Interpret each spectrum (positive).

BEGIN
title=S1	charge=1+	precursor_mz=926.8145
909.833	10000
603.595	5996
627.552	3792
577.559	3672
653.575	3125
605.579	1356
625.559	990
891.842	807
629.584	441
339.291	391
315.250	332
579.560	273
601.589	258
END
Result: Tentative composition C59H108NO6+. A better scan would help confirm this. Elutes at 1665 s.

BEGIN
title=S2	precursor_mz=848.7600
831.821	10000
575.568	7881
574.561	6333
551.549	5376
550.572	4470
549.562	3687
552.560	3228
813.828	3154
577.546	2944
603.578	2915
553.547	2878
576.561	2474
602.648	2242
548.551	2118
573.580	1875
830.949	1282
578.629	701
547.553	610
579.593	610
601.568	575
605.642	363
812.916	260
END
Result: Tentative composition C53H100NO6+. The selected precursor is its M+2 isotope peak. Elutes at 1629 s.

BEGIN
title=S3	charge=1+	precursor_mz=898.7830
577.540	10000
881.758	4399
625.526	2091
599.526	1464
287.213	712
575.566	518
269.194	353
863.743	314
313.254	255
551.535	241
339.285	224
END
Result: Composition C57H104NO6+; not identified further. Elutes at 1646 s.

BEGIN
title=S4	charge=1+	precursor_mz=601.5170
601.520	10000 (C39H69O4+ precursor)
95.085	4014 (C7H11+)
109.101	2864 (C8H13+)
121.101	2220 (C9H13+)
135.117	2153 (C10H15+)
263.237	2058 (C18H31O+)
123.117	1710 (C9H15+)
265.253	1605 (C18H33O+)
149.133	1339 (C11H17+)
97.101	1278 (C7H13+)
93.070	932 (C7H9+)
107.086	927 (C8H11+)
137.133	883 (C10H17+)
163.149	867 (C12H19+)
247.243	789 (C18H31+)
545.494	762 (C36H65O3+ loss of C3H4O)
245.227	723 (C18H29+)
111.117	665 (C8H15+)
161.133	643 (C12H17+)
151.149	594 (C11H19+)
147.117	591 (C11H15+)
133.102	587 (C10H13+)
END
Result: Tentative composition C39H69O4+. Confidence 0.85. Elutes at 1653 s.

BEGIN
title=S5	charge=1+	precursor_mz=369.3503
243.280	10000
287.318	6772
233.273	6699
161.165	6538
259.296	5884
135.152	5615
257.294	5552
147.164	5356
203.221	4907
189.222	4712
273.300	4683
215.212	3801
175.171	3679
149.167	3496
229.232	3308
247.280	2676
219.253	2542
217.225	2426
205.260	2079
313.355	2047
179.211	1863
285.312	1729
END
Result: Composition C27H45+; not identified further. A better scan would help confirm this. Much of the strong signal is not assigned to this ion. Elutes at 1659 s.

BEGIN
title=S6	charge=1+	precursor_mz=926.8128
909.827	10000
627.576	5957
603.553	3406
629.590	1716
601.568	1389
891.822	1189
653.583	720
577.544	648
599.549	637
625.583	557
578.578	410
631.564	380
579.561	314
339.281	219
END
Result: Composition C59H108NO6+; not identified further. A better scan would help confirm this. Elutes at 1656 s.

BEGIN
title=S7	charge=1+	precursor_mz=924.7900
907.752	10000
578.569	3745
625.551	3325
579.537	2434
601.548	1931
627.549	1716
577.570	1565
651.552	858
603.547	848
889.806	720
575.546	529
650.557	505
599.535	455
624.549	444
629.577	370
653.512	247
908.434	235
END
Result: Composition C59H104NO6+; not identified further. The selected precursor is its M+2 isotope peak. Elutes at 1633 s.

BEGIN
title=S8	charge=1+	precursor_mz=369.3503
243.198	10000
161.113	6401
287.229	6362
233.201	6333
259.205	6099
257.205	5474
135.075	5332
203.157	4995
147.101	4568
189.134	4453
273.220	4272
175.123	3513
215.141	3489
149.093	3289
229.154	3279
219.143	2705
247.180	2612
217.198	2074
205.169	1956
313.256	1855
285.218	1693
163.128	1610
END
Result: Composition C27H45+; not identified further. A better scan would help confirm this. Much of the strong signal is not assigned to this ion. Elutes at 1667 s.

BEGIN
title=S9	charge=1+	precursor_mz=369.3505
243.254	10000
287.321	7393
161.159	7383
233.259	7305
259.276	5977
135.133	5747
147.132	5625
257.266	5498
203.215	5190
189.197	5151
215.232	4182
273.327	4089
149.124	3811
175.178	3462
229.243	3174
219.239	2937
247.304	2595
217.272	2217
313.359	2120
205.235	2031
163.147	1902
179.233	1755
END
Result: Composition C27H45+; not identified further. A better scan would help confirm this. Much of the strong signal is not assigned to this ion. Elutes at 1647 s.

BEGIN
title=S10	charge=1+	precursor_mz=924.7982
907.792	10000
603.542	7080
625.538	5391 (C38H73O6+)
577.547	4084
651.544	3730 (C39H73NO6+•)
601.584	853
313.248	822
889.797	636
339.270	517 (C24H35O+)
287.191	388
627.553	352
575.551	284
295.224	269
908.613	228
369.277	217
END
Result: Tentative composition C59H106NO6+. A better scan would help confirm this. Confidence 0.78. Elutes at 1642 s.

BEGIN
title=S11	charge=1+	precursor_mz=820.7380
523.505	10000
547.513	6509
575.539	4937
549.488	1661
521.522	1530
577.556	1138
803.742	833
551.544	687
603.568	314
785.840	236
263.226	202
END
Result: Composition C51H98NO6+; not identified further. A better scan would help confirm this. Elutes at 1629 s.

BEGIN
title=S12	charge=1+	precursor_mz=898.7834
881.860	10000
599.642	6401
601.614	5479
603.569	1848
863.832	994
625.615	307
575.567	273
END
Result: Composition C57H104NO6+; not identified further. A better scan would help confirm this. Elutes at 1628 s.

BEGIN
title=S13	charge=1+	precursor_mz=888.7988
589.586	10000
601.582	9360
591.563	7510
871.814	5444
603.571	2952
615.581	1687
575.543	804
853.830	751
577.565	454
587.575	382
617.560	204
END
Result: Tentative composition C56H106NO6+. Elutes at 1665 s.

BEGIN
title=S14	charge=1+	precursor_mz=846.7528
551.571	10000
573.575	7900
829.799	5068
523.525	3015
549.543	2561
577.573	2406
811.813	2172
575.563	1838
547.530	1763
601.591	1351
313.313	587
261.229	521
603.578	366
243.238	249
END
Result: Tentative composition C53H100NO6+. Elutes at 1638 s.

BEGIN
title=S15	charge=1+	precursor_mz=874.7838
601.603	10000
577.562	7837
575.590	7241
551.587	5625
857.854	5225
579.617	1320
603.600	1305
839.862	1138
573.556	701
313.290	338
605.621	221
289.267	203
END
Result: Tentative composition C55H104NO6+. Elutes at 1666 s.

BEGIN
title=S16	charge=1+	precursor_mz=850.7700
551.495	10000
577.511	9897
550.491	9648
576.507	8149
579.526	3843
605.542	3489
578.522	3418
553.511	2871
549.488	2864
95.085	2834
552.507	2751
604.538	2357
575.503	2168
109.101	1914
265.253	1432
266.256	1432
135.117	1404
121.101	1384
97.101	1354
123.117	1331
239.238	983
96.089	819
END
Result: Tentative composition C53H102NO6+. The selected precursor is its M+2 isotope peak. Elutes at 1648 s.

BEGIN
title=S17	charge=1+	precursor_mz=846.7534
573.523	10000 (C38H69O3+)
549.510	8599
829.749	7310 (C53H99NO5+•)
601.554	5479 (C40H73O3+)
575.523	4380 (C34H71O6+)
547.525	4324
551.521	3381
811.760	2203
577.557	1020 (C38H73O3+)
603.563	432
523.502	334
313.292	264
END
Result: Tentative composition C53H100NO6+. Confidence 0.58. Elutes at 1628 s.

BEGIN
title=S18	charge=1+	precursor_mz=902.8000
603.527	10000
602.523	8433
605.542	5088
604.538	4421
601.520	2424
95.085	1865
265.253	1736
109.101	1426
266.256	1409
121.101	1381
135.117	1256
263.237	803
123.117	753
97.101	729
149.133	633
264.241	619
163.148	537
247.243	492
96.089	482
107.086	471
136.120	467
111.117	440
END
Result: Small ions: 163.148 C12H19+, 149.133 C11H17+, 135.117 C10H15+, 123.117 C9H15+, 121.101 C9H13+, 109.101 C8H13+, 97.101 C7H13+, 95.085 C7H11+. No formula scored well. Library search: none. Elutes at 1650 s.

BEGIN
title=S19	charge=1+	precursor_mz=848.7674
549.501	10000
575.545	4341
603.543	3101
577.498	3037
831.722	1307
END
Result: Composition C53H102NO6+; not identified further. Elutes at 1645 s.

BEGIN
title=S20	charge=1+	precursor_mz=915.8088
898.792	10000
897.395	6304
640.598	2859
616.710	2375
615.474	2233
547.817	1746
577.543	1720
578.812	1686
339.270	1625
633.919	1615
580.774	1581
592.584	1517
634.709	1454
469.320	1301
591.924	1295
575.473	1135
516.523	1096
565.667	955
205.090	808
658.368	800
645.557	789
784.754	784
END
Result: Composition C57H107N2O6+; not identified further. This ion alone may not settle the call. Elutes at 1650 s.

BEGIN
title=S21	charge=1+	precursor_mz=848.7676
575.524	10000 (C34H71O6+)
551.507	7744 (C35H67O4+)
549.564	2810 (C37H73O2+)
577.500	1620
603.536	707 (C39H71O4+)
831.783	707
END
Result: Tentative composition C53H102NO6+. Elutes at 1656 s.

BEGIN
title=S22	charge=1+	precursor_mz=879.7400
623.600	10000 (C40H79O4+)
597.599	7903 (C42H77O+)
599.589	7074
577.632	1071
601.587	904 (C39H78NaO2+)
575.589	875
604.647	492
579.613	481
625.603	453
578.648	448
580.630	405
605.642	400
598.718	380
624.576	377
861.858	342
603.619	308
581.662	264
862.855	251
600.566	245
END
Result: C55H100NaO6+; most likely C55H100O6 as [M+Na]+. No structure assigned. Likely class: Glycerolipids. A better scan would help confirm this. Confidence 0.92. Elutes at 1653 s.

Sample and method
Species: Homo sapiens
Acquired on: LTQ Velos ETD
Clinical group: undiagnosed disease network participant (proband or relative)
Material: blood plasma
Method: LC-MS/MS lipidomics, positive mode
Project: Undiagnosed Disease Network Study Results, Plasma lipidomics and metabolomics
